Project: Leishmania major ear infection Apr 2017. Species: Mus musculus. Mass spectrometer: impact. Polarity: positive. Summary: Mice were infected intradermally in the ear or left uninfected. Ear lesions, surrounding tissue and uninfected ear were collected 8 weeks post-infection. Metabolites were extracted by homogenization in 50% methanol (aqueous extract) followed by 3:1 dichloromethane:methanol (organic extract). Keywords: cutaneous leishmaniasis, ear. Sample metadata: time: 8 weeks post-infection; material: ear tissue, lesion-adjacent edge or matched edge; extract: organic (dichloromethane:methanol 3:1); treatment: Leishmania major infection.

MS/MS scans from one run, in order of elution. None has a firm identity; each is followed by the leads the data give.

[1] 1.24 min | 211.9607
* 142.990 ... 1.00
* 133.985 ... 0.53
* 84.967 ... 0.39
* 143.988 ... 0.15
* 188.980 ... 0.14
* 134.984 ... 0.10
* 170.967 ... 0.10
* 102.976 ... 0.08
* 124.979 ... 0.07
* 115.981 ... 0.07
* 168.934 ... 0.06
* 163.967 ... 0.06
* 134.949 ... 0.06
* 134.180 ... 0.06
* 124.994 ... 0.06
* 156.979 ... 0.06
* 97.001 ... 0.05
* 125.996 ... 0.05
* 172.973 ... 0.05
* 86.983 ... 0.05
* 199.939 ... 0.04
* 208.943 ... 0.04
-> Likely inorganic or metal-containing ion. (p = 0.80)

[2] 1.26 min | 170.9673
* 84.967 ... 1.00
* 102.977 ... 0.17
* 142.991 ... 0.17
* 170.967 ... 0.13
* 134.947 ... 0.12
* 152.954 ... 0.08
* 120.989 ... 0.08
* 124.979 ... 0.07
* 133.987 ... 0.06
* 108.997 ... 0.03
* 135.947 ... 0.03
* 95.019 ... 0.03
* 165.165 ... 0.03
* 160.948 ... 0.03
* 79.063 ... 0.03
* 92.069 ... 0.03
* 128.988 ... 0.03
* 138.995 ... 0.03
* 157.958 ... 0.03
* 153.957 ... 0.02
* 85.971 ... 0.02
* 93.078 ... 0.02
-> Likely inorganic or metal-containing ion. (p = 0.80)

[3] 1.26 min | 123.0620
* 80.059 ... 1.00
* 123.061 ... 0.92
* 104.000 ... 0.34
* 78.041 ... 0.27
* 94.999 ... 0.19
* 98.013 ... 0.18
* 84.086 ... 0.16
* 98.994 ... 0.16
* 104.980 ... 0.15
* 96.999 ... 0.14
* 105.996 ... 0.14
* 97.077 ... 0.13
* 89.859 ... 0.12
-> Precursor loses CH3NO to 78.041.

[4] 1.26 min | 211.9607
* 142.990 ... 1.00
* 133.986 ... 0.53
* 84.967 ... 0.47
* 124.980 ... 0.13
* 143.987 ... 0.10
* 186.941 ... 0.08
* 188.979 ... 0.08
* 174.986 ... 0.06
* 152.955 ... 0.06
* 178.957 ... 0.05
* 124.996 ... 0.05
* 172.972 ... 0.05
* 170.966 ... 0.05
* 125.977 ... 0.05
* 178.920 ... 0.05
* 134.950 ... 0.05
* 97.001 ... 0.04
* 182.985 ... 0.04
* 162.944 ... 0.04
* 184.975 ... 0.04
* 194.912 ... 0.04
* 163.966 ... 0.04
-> Likely inorganic or metal-containing ion. (p = 0.80)

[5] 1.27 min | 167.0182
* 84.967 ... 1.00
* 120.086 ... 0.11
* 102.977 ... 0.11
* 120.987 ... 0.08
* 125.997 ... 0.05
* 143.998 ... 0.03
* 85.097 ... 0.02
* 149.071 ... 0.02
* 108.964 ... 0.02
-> Likely inorganic or metal-containing ion. This scan alone may not settle the call. (p = 0.77)

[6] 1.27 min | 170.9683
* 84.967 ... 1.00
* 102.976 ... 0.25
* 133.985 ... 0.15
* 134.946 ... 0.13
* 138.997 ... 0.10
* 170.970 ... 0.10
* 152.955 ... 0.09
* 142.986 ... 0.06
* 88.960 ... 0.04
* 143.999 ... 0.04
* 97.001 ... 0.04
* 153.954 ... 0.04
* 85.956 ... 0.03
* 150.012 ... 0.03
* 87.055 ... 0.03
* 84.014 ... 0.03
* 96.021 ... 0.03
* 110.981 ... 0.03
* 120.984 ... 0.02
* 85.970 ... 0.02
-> Likely inorganic or metal-containing ion. (p = 0.80)

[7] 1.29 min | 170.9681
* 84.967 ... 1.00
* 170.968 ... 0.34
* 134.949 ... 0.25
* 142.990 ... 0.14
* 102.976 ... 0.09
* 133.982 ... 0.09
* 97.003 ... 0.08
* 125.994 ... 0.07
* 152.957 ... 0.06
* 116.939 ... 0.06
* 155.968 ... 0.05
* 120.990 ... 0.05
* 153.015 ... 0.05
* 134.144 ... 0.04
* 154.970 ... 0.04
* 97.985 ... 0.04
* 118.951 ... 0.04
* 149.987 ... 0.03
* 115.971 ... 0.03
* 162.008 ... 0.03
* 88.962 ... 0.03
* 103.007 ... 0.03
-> Likely inorganic or metal-containing ion. (p = 0.80)

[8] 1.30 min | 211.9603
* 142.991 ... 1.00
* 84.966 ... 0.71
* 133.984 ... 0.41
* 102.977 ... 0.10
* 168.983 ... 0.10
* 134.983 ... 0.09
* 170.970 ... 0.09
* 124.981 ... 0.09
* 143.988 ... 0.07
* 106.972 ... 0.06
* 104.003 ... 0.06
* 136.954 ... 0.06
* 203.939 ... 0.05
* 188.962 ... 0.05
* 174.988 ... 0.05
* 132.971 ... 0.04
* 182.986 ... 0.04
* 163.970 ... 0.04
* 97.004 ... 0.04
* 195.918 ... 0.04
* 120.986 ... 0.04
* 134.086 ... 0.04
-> Likely inorganic or metal-containing ion. (p = 0.80)

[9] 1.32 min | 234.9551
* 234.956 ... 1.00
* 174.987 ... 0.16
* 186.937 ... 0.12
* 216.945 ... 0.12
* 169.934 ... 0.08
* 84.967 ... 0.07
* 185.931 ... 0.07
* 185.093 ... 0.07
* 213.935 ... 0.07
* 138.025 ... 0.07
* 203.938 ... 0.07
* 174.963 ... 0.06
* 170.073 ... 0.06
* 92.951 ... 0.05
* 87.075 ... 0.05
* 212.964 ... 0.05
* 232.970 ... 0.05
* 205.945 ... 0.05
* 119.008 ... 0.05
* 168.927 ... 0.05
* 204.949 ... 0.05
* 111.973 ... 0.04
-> Precursor loses H2O to 216.945.

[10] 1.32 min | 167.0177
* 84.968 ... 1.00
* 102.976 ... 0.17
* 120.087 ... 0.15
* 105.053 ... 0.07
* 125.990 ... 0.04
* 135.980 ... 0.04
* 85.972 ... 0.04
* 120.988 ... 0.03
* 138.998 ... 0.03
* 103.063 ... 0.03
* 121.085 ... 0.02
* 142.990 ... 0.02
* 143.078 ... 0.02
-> Likely inorganic or metal-containing ion. This scan alone may not settle the call. (p = 0.78)

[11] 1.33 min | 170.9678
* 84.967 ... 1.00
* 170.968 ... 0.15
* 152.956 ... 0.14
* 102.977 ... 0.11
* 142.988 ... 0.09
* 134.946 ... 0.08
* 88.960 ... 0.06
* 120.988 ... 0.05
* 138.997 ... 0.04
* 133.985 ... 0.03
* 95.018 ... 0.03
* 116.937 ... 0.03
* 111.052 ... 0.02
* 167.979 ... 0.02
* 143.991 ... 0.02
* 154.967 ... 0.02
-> Likely inorganic or metal-containing ion. (p = 0.80)

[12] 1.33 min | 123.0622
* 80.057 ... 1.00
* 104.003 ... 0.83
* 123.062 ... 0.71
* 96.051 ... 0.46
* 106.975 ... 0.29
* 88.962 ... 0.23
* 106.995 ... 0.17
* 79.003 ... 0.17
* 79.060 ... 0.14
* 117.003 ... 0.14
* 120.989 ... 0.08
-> Precursor loses HCN to 96.051, HNCO to 80.057.

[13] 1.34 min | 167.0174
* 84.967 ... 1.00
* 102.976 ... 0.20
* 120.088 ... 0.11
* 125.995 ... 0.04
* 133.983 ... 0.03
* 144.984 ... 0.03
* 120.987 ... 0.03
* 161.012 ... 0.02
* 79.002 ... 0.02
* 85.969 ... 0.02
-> Likely inorganic or metal-containing ion. (p = 0.80)

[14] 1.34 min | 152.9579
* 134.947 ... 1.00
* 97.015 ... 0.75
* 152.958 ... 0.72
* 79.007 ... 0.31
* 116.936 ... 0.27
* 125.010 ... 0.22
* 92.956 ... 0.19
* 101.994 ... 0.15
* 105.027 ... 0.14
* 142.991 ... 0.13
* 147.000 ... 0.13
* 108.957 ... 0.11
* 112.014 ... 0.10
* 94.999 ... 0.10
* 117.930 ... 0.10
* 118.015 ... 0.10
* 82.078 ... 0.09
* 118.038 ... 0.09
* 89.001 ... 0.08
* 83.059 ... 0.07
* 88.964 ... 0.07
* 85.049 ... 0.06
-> Precursor loses H2O to 134.947, 2 H2O to 116.936.

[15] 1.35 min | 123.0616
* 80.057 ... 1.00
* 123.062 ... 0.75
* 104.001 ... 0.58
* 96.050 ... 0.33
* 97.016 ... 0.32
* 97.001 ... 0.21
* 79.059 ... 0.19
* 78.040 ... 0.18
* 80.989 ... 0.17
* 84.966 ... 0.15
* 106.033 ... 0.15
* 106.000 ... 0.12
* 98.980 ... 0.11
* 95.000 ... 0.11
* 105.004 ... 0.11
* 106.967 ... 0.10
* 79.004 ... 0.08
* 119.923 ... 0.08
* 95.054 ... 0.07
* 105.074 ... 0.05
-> Precursor loses HCN to 96.050, HNCO to 80.057, CH3NO to 78.040.

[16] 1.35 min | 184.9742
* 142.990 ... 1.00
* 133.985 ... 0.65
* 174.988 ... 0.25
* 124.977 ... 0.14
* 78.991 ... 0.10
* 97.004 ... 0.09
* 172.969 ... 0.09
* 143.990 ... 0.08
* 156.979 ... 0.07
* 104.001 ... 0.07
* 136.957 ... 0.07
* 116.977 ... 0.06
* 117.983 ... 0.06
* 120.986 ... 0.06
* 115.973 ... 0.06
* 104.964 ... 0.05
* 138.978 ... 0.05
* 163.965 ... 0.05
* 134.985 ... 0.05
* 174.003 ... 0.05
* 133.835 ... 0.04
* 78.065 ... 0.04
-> Likely inorganic or metal-containing ion. (p = 0.80)

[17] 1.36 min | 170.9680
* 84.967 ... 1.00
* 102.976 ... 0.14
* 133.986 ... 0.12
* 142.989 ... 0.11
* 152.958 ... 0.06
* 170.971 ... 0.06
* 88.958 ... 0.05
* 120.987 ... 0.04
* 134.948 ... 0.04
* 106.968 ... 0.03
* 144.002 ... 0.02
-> Likely inorganic or metal-containing ion. (p = 0.80)

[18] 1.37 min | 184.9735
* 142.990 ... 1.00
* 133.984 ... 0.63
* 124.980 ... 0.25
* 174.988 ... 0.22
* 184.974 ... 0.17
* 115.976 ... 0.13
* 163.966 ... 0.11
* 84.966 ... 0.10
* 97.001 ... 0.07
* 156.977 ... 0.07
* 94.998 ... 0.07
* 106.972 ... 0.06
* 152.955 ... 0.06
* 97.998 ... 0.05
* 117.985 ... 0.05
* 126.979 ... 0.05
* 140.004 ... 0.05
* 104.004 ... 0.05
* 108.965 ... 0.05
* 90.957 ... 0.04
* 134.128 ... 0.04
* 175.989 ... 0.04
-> Likely inorganic or metal-containing ion. (p = 0.80)

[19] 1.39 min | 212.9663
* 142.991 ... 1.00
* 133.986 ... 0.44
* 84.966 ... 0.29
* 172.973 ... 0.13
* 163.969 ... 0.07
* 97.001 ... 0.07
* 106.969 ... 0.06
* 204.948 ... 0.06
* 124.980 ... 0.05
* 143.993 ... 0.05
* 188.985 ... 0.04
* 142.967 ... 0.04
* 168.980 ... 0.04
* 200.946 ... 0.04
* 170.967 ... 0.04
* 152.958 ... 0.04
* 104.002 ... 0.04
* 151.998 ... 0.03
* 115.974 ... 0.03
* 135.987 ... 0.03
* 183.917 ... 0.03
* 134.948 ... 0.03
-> Likely inorganic or metal-containing ion. (p = 0.80)

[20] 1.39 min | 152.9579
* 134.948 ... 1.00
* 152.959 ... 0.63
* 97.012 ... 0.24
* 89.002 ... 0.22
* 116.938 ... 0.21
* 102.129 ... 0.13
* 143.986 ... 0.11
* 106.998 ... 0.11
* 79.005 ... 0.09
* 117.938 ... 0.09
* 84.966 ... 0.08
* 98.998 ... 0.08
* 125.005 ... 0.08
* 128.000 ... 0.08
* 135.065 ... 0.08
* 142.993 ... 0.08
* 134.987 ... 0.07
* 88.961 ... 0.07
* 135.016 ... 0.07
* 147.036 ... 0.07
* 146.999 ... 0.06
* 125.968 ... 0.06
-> Precursor loses H2O to 134.948, 2 H2O to 116.938.

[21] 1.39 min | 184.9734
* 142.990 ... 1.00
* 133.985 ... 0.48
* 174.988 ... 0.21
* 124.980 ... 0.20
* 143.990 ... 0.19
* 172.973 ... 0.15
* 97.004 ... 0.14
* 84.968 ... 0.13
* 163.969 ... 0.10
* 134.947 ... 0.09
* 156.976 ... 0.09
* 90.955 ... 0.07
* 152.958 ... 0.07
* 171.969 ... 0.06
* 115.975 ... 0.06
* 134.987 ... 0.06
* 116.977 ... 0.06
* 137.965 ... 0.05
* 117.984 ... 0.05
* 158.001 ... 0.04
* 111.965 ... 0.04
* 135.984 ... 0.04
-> Likely inorganic or metal-containing ion. (p = 0.80)

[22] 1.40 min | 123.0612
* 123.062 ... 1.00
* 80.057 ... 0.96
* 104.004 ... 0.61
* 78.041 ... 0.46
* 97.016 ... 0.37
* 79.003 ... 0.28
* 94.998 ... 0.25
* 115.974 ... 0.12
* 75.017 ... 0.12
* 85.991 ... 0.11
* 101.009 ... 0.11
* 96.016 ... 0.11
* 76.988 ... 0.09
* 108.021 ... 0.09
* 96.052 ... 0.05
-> Precursor loses HNCO to 80.057, CH3NO to 78.041.
